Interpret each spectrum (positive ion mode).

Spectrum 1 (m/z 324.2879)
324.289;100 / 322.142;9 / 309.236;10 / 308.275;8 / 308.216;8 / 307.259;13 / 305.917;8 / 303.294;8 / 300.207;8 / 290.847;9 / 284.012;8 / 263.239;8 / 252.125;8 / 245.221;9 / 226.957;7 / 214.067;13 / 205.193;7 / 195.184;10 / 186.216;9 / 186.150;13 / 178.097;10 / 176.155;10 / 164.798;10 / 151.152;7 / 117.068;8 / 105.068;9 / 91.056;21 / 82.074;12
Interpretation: Ion formula probably C20H38NO2+. This scan alone may not settle the call. Elutes at 6.7 min.

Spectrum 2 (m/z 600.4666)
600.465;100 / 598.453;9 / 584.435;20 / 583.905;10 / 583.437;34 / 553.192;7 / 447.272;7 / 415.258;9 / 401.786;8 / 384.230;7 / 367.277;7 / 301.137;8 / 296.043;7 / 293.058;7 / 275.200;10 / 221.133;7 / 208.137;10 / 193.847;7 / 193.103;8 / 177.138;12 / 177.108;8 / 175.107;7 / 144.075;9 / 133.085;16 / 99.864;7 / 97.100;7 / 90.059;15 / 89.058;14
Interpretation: Ion formula probably C30H66NO10+. Elutes at 6.8 min.

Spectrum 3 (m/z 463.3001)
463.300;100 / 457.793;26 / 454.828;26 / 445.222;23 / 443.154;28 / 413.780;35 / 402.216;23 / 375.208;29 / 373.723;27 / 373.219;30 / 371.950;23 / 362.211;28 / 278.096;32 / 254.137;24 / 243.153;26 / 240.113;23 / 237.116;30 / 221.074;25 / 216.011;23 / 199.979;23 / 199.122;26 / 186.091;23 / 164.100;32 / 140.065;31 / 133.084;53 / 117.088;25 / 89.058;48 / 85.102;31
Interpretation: Ion formula probably C25H44NaO6+. This ion alone may not settle the call. Some main peaks are unassigned, so the spectrum may be mixed. Elutes at 6.7 min.

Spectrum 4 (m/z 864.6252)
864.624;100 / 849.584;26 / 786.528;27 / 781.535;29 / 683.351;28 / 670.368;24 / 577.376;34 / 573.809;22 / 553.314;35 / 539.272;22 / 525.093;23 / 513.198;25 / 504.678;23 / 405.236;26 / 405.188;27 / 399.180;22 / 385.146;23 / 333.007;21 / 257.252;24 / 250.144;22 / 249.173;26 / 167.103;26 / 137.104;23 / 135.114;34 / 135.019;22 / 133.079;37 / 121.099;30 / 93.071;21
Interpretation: Ion formula probably C42H90NO16+. This scan alone may not settle the call. Some main peaks are unassigned, so the spectrum may be mixed. Elutes at 6.8 min.

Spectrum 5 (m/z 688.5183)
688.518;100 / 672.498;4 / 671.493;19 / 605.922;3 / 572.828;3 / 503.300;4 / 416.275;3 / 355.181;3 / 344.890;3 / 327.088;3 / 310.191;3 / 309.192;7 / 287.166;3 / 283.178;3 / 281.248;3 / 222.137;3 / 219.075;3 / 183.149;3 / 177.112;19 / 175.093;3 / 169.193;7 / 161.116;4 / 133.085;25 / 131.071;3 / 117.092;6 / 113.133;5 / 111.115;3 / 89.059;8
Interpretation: C34H74NO12+; most likely C34H70O12 as [M+NH4]+. No structure assigned. Class: Organooxygen compounds. Elutes at 6.8 min.
Candidates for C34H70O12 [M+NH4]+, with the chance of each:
- CCCCCCCCCCCCOCCOCCOCCOCCOCCOCCOCCOCCOCCOCCOCCO, p=0.38
- CCCCCCCCCOCCOCCOCCOCCOCCOCCOCCOCCOCCOCCOCCOCCC, p=0.11
- CCCCCCCCOCCOCCOCCOCCOCCOCCOCCOCCOCCOCCOCCOCCCC, p=0.04
- CCCCCCCOCCOCCOCCOCCOCCOCCOCCOCCOCCOCCOCCOCCCCC, p=0.03
- other, p=0.44
Peaks:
- m/z 89.059 C4H9O2+
- m/z 113.133 C8H17+
- m/z 117.092 C6H13O2+
- m/z 131.071 C6H11O3+
- m/z 133.085 C6H13O3+
- m/z 161.116 C8H17O3+
- m/z 177.112 C8H17O4+
- m/z 281.248 C18H33O2+
- m/z 309.192 C14H29O7+
- m/z 671.493 C34H71O12+ loss of NH3
- m/z 688.518 C34H74NO12+ precursor

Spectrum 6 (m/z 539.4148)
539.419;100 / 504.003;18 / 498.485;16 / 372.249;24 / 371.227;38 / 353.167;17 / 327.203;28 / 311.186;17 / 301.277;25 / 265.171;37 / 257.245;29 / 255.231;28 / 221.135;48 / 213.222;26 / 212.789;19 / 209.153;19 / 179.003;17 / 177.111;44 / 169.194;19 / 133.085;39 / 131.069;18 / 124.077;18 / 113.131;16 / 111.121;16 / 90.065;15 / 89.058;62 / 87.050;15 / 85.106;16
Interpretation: C28H59O9+; most likely C28H58O9 as [M+H]+. No structure assigned. Some main peaks are unassigned, so the spectrum may be mixed. Elutes at 6.9 min.

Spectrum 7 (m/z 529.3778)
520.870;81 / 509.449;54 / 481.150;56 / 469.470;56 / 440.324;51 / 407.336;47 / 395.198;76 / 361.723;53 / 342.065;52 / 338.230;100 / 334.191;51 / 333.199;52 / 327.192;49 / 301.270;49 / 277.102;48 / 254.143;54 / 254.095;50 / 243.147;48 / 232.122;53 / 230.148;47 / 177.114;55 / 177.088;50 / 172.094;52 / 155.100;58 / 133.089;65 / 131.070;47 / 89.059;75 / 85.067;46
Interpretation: Ion formula probably C29H53O8+. This ion alone may not settle the call. Some main peaks are unassigned, so the spectrum may be mixed. Elutes at 6.7 min.

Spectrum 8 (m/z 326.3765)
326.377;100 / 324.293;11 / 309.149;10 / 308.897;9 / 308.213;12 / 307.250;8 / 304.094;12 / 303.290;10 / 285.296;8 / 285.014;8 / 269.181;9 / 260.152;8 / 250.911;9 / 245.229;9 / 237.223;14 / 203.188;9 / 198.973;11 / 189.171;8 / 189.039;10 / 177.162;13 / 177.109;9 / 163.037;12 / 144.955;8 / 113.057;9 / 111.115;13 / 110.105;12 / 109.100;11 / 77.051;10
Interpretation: Ion formula probably C22H48N+. This scan alone may not settle the call. Elutes at 6.8 min.

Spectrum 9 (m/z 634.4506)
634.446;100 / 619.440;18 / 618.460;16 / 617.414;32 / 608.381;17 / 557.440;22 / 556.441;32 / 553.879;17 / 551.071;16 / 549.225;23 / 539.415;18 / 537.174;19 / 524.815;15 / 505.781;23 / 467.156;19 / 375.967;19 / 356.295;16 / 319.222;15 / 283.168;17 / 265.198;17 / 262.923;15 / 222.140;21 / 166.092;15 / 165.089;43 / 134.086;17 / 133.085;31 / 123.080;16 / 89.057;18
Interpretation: Ion formula probably C33H64NO10+. This scan alone may not settle the call. Elutes at 6.6 min.

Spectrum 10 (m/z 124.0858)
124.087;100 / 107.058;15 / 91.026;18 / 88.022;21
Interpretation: Ion formula probably C6H10N3+. This scan alone may not settle the call. Elutes at 6.6 min.

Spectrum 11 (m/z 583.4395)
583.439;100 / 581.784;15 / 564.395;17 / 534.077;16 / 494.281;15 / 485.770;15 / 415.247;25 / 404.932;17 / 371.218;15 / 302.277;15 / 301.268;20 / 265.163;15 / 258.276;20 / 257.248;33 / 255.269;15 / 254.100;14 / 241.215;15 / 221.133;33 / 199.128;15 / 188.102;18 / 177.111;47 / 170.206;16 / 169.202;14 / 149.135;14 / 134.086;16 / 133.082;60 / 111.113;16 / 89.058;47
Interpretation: Ion formula C30H63O10+; adduct and structure open. Some main peaks are unassigned, so the spectrum may be mixed. Elutes at 6.8 min.

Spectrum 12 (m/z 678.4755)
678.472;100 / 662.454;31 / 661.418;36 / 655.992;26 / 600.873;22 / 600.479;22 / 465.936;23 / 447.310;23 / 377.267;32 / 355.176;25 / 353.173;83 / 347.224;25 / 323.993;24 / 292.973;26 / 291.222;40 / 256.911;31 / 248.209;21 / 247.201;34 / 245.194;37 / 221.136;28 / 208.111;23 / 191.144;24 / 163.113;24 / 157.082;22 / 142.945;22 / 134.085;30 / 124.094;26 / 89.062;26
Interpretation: Ion formula probably C35H68NO11+. This scan alone may not settle the call. Some main peaks are unassigned, so the spectrum may be mixed. Elutes at 6.6 min.

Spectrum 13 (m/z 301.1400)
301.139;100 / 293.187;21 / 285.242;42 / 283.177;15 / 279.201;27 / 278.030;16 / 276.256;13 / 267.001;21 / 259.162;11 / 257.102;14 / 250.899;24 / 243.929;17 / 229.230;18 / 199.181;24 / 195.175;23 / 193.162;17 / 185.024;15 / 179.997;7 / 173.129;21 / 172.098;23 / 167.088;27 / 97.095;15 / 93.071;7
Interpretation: Ion formula probably C16H22NaO4+. This scan alone may not settle the call. Some main peaks are unassigned, so the spectrum may be mixed. Elutes at 6.7 min.

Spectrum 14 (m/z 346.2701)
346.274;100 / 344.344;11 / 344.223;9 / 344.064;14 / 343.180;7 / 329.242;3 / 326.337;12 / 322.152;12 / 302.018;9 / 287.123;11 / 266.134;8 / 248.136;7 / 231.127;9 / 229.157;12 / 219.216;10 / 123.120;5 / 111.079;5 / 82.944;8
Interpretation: Ion formula probably C20H37NNaO2+. This ion alone may not settle the call. Elutes at 6.7 min.

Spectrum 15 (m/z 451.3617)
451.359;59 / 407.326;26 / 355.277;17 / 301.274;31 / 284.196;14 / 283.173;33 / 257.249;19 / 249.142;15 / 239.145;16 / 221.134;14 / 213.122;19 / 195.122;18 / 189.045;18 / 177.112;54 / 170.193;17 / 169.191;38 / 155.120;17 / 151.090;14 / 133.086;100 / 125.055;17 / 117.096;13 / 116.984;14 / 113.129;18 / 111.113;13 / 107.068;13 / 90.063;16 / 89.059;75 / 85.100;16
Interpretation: C24H51O7+; most likely C24H50O7 as [M+H]+. No structure assigned. Elutes at 6.9 min.

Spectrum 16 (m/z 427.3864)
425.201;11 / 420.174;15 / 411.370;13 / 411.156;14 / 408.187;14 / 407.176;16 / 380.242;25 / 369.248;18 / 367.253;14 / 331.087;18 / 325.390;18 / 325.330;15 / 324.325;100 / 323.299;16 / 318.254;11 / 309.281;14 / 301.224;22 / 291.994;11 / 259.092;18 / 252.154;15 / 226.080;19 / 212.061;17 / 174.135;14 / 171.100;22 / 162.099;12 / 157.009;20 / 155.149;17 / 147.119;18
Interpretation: Ion formula C25H51N2O3+; adduct and structure open. This scan alone may not settle the call. Some main peaks are unassigned, so the spectrum may be mixed. Elutes at 6.7 min.

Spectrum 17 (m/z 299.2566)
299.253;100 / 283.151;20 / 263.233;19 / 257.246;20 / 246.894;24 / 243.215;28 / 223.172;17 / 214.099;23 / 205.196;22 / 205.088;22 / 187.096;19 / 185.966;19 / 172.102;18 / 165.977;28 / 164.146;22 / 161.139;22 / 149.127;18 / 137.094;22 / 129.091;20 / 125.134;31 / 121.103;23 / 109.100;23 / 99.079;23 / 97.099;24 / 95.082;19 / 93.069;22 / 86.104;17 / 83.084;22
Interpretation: Losses from the precursor: 2 H2O to 263.233, C2H2O to 257.246. Fragments with one fitting formula: 161.139 C6H17N4O+. Elutes at 6.8 min.

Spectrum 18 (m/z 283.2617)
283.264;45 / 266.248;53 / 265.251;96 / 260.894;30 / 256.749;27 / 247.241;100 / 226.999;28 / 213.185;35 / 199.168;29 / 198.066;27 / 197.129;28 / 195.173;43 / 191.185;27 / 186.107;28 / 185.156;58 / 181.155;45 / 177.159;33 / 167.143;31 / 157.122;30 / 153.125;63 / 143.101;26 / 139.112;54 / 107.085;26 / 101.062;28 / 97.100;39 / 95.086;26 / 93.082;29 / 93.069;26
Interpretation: Ion formula C18H35O2+; adduct and structure open. Some main peaks are unassigned, so the spectrum may be mixed. Elutes at 6.7 min.

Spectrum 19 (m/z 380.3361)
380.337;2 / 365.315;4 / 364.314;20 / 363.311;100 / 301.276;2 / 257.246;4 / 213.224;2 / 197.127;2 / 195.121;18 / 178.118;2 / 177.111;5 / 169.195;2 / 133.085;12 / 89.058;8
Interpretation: [M+NH4]+ of C20H42O5; probably 3,6,9,12-Tetraoxatetracosan-1-ol, CCCCCCCCCCCCOCCOCCOCCOCCO or a near isomer. Class: Organooxygen compounds. Elutes at 6.9 min.
Candidates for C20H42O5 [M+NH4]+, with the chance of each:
- 3,6,9,12-Tetraoxatetracosan-1-ol, CCCCCCCCCCCCOCCOCCOCCOCCO, p=0.84
- other, p=0.16
Peaks:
- m/z 195.121 C8H19O5+ loss of C12H27N
- m/z 363.311 C20H43O5+ loss of NH3
- m/z 380.337 C20H46NO5+ precursor

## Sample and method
Organism: Homo sapiens
Instrument: maXis
Study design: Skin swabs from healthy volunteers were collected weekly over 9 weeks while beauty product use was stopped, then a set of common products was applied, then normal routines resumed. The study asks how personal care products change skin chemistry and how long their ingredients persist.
Sample: clinical group: healthy; treatment: personal products before study; method: C18 positive ESI, maXis Q-TOF; material: skin swab, Face; time: week 0
Dataset: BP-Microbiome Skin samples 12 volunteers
